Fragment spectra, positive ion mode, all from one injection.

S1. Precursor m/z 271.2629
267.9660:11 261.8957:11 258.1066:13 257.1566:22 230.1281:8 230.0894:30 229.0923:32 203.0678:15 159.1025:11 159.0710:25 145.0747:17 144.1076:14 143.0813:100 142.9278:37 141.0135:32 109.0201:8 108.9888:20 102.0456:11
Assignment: No annotation. RT 27.5 min.

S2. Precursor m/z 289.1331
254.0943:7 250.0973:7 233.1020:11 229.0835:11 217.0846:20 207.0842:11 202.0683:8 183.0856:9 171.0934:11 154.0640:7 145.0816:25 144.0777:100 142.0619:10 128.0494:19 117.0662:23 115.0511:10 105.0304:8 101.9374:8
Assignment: Small ions: 128.0494 C9H6N+. RT 27.6 min.

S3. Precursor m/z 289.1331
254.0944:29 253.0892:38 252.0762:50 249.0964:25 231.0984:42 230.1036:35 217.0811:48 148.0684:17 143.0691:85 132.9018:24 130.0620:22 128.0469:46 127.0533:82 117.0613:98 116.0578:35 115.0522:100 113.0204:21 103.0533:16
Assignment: Neutral losses: H2O + NH3 to 254.0944. Small ions: 127.0533 C10H7+, 103.0533 C8H7+. RT 27.6 min.

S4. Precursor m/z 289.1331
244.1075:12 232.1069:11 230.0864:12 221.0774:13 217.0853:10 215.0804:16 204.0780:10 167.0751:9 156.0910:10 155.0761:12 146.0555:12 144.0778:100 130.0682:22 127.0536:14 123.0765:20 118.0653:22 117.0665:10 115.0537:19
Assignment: Small ions: 127.0536 C10H7+, 115.0537 C9H7+. RT 27.7 min.

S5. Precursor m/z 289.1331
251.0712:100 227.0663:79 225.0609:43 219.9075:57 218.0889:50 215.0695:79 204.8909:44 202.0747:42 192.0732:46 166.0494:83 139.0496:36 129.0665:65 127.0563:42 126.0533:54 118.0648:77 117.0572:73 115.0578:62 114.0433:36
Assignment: Small ions: 139.0496 C6H7N2O2+, 118.0648 C8H8N+. RT 27.7 min.

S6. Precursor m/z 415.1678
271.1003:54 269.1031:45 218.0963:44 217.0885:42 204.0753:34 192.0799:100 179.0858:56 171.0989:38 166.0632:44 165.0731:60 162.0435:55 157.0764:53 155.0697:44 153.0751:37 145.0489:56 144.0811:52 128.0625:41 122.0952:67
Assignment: Small ions: 155.0697 C8H11O3+, 153.0751 C5H13O5+, 145.0489 C6H9O4+. RT 27.7 min.

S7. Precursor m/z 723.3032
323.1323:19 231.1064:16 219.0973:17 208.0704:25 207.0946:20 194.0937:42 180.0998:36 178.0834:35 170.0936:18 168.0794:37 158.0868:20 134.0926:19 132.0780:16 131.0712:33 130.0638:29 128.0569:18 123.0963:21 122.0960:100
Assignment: Small ions: 122.0960 C8H12N+. RT 27.8 min.

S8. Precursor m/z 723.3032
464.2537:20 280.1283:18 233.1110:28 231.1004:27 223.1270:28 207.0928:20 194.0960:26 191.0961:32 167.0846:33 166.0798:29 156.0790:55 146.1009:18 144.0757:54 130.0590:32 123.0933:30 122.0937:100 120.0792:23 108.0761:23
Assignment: Small ions: 144.0757 C5H10N3O2+. RT 27.9 min.

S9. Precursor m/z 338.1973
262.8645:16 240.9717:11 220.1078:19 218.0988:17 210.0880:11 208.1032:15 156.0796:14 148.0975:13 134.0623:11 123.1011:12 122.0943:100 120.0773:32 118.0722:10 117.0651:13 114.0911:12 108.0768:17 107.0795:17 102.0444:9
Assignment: Small ions: 117.0651 C4H9N2O2+, 114.0911 C6H12NO+. RT 27.9 min.

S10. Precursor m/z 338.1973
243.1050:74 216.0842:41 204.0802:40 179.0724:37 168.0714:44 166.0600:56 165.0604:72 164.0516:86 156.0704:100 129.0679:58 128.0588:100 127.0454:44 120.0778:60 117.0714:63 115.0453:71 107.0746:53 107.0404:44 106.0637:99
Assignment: No confident match or formula. RT 27.9 min.

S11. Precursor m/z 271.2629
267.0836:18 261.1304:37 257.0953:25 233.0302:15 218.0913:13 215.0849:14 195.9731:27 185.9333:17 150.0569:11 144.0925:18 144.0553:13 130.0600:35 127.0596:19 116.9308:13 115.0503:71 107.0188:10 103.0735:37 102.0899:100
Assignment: Unassigned. RT 27.9 min.

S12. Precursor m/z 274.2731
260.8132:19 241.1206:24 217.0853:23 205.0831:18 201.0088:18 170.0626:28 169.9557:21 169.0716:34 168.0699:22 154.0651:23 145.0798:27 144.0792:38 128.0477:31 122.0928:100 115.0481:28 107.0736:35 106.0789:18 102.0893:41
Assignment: Unknown. RT 28.0 min.

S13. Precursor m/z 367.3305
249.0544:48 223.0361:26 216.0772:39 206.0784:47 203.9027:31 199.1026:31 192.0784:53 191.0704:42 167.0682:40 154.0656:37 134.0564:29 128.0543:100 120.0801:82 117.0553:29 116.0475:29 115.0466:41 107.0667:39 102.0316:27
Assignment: Small ions: 120.0801 C8H10N+. RT 28.0 min.

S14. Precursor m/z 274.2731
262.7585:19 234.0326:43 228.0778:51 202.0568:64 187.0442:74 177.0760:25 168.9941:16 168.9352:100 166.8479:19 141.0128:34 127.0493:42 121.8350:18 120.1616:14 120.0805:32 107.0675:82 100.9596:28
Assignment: Unassigned. RT 28.2 min.

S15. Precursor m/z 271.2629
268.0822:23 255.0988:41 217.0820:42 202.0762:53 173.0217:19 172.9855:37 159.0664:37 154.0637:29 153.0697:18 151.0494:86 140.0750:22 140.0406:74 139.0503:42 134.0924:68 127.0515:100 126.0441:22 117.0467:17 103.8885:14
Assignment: No annotation. RT 28.4 min.

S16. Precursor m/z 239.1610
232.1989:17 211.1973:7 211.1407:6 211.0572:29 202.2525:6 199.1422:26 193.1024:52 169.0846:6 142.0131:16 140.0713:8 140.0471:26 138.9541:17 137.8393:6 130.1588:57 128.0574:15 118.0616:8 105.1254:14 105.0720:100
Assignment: No confident match or formula. RT 28.4 min.

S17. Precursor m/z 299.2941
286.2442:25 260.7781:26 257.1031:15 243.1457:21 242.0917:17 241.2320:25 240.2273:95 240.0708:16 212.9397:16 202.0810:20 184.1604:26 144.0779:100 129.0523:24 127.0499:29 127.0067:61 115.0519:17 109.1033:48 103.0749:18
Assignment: Small ions: 103.0749 C5H11O2+. RT 28.6 min.

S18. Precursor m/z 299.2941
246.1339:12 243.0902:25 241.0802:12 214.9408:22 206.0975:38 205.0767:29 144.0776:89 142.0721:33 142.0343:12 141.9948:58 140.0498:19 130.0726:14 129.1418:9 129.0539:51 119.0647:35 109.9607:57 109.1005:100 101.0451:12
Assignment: Best ion formula, uncertain: C19H39O2+. Some main peaks are unassigned, so the spectrum may be mixed. RT 28.6 min.

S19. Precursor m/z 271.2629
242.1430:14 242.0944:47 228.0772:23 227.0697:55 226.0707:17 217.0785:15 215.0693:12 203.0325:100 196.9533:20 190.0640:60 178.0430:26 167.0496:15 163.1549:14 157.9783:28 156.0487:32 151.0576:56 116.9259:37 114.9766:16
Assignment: Unassigned. RT 28.9 min.

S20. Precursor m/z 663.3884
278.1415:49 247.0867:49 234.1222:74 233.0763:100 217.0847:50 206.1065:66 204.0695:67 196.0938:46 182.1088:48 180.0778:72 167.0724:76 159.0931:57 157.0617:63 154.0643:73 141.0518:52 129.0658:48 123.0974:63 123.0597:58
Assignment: Small ions: 129.0658 C5H9N2O2+. RT 29.0 min.

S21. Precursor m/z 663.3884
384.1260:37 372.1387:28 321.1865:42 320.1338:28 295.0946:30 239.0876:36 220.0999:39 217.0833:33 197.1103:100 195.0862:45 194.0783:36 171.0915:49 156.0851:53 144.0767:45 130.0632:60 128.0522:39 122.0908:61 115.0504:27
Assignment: Small ions: 171.0915 C11H11N2+, 144.0767 C5H10N3O2+. RT 29.1 min.

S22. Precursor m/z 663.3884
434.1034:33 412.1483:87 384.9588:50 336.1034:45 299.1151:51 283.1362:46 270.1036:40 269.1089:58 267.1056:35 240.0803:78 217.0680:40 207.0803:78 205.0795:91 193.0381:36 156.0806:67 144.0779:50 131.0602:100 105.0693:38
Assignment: Small ions: 156.0806 C11H10N+, 131.0602 C8H7N2+, 105.0693 C8H9+. RT 29.1 min.

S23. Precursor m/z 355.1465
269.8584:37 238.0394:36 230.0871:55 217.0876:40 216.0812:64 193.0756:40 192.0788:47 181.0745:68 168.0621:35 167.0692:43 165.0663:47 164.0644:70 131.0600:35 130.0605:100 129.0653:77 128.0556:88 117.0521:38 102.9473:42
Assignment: Small ions: 131.0600 C8H7N2+, 129.0653 C5H9N2O2+. RT 29.1 min.

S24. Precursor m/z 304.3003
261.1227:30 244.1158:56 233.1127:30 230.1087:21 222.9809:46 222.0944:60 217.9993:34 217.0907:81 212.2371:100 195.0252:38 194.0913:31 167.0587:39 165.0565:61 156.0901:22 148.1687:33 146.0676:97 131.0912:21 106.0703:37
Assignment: Best ion formula, uncertain: C21H38N+. Some main peaks are unassigned, so the spectrum may be mixed. RT 29.1 min.

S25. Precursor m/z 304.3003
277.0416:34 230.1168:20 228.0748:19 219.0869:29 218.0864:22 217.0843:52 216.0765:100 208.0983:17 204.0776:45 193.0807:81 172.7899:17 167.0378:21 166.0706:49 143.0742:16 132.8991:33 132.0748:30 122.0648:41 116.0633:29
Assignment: Best ion formula, uncertain: C21H38N+. This scan alone may not settle the call. Some main peaks are unassigned, so the spectrum may be mixed. RT 29.2 min.

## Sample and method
Organism: Mostuea brunonis
Instrument: Agilent 6530 QTOF
Preparation in this study: Stem alkaloid extract analysed on an Agilent 6530 QTOF.
Run details: method: Agilent 6530 QTOF; material: stem; extract: alkaloid extract
Study: Mostuea brunonis stem alkaloid extract
